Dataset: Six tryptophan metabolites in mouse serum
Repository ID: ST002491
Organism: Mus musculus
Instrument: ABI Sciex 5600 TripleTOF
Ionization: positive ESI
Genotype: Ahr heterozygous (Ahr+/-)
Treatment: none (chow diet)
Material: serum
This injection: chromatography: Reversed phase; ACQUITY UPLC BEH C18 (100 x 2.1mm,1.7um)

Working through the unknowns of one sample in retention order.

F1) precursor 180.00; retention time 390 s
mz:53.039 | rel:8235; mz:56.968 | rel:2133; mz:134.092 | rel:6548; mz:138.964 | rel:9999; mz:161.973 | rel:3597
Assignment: Reads as inorganic or metal-containing ion. This scan alone may not settle the call.

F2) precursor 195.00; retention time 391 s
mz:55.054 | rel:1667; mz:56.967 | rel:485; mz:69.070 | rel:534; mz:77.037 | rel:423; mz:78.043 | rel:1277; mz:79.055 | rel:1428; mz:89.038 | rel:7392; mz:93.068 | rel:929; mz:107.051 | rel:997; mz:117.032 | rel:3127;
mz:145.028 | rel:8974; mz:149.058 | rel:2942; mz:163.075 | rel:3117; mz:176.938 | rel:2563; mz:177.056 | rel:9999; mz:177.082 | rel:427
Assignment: No confident formula. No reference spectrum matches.

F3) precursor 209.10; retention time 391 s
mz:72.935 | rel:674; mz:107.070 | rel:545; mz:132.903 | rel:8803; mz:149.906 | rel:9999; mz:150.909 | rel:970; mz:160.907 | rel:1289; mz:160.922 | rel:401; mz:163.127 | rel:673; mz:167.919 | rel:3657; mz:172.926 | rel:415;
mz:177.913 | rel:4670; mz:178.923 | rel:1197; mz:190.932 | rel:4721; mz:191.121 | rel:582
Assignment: Reads as inorganic or metal-containing ion.

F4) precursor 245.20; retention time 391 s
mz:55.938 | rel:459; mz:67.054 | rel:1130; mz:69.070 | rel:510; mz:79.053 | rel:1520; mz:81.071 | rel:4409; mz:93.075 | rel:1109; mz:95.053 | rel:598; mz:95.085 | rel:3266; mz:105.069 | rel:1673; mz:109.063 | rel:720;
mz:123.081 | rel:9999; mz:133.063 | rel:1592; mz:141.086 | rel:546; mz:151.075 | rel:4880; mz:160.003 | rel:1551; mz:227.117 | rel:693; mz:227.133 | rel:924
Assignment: Reads as inorganic or metal-containing ion. This scan alone may not settle the call.

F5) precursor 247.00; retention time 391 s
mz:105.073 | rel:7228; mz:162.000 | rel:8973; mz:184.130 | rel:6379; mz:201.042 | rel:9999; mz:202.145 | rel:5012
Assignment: Reads as inorganic or metal-containing ion. This scan alone may not settle the call.

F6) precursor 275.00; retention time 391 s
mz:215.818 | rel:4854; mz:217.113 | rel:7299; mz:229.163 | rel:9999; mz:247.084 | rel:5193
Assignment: Reads as inorganic or metal-containing ion. This scan alone may not settle the call.

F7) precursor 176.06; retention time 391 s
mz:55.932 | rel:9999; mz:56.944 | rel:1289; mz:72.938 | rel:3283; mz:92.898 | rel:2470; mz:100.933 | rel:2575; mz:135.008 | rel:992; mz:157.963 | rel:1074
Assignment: Reads as inorganic or metal-containing ion.

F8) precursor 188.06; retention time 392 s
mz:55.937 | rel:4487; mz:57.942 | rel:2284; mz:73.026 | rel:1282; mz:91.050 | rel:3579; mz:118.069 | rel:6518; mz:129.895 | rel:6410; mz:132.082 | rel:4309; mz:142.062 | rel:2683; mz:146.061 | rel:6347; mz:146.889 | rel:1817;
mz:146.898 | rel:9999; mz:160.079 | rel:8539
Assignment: Reads as inorganic or metal-containing ion. This scan alone may not settle the call.

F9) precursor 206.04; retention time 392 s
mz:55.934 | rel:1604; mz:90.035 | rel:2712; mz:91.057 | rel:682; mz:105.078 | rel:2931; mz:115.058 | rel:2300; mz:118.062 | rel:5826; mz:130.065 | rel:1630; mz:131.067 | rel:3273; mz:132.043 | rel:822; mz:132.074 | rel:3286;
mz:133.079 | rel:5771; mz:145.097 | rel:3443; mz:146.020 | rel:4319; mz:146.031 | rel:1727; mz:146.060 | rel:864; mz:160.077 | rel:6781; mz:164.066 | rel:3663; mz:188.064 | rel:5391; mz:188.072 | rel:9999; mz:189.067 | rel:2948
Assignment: Fragments with one fitting formula: 130.065 C9H8N+. Commonly read as 130.065 (indole methylene), though other structures fit. No confident formula. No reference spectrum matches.

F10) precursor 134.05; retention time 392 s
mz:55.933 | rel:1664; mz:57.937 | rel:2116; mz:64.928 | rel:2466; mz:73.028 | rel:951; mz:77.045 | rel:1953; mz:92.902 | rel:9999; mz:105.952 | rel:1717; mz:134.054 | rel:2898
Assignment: Reads as inorganic or metal-containing ion.

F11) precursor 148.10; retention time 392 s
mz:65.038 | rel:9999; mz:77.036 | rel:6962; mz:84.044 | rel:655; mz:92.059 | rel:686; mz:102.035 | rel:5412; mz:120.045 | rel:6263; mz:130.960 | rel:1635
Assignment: Reads as inorganic or metal-containing ion. This scan alone may not settle the call.

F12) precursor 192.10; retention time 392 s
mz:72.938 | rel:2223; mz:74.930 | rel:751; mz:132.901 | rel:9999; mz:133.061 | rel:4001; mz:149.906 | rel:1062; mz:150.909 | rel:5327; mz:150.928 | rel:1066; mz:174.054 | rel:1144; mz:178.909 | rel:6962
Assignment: Reads as inorganic or metal-containing ion. This scan alone may not settle the call.

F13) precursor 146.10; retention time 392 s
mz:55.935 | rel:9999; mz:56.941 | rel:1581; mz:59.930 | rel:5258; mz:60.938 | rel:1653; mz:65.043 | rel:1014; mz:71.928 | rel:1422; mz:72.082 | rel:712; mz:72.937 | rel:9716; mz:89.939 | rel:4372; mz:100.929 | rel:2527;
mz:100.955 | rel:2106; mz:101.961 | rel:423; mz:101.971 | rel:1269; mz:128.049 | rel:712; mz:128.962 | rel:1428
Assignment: Reads as inorganic or metal-containing ion.

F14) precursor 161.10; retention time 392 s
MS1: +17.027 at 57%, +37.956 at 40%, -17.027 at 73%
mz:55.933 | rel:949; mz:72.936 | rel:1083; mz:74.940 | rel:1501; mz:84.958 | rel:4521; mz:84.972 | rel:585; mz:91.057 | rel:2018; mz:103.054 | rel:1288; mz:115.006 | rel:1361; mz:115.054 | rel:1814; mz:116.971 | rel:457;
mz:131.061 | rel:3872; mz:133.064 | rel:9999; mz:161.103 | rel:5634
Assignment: Reads as inorganic or metal-containing ion. This scan alone may not settle the call.

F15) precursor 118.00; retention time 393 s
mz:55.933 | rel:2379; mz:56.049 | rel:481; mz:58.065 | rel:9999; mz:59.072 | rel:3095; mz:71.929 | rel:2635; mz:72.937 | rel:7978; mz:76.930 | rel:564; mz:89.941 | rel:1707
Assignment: Reads as inorganic or metal-containing ion.

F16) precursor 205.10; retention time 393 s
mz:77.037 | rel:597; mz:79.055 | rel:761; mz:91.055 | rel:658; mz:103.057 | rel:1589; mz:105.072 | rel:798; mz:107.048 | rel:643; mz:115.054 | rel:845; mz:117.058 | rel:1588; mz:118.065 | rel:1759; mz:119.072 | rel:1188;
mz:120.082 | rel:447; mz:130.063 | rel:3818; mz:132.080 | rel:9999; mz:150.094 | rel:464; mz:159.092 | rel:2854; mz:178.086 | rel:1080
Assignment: Fragments with one fitting formula: 115.054 C9H7+, 91.055 C7H7+. No confident formula. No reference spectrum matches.

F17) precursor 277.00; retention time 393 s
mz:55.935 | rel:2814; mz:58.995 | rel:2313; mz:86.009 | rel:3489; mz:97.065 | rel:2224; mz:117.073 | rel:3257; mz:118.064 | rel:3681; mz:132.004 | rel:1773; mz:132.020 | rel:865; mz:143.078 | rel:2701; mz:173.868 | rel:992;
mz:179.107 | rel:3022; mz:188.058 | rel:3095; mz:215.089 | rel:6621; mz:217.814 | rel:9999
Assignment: Reads as inorganic or metal-containing ion. This scan alone may not settle the call.

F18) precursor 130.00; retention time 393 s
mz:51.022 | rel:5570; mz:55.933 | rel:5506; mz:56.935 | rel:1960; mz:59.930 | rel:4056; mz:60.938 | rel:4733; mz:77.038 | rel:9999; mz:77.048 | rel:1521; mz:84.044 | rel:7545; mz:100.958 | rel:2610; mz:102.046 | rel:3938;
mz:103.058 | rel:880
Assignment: Reads as inorganic or metal-containing ion. This scan alone may not settle the call.

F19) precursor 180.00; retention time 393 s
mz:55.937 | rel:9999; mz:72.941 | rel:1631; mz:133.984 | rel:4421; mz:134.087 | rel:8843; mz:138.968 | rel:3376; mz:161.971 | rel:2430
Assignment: Reads as inorganic or metal-containing ion. This scan alone may not settle the call.

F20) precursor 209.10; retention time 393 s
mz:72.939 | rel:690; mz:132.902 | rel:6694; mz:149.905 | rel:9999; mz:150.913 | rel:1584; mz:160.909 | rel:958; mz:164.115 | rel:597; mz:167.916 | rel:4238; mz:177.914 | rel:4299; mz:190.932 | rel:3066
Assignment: Reads as inorganic or metal-containing ion.

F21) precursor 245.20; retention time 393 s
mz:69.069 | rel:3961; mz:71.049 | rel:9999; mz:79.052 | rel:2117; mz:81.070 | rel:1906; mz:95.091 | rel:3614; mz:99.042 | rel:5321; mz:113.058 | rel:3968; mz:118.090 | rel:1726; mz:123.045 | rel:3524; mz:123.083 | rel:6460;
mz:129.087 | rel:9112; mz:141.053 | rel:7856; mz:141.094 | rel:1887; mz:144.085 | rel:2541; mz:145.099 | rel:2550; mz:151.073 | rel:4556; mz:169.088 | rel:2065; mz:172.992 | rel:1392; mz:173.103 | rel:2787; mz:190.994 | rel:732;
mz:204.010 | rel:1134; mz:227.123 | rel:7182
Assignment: Reads as inorganic or metal-containing ion. This scan alone may not settle the call.

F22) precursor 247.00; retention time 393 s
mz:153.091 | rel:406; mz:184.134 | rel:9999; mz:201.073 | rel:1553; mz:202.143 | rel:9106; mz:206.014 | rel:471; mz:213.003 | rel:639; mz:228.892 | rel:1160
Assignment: Reads as inorganic or metal-containing ion. This scan alone may not settle the call.
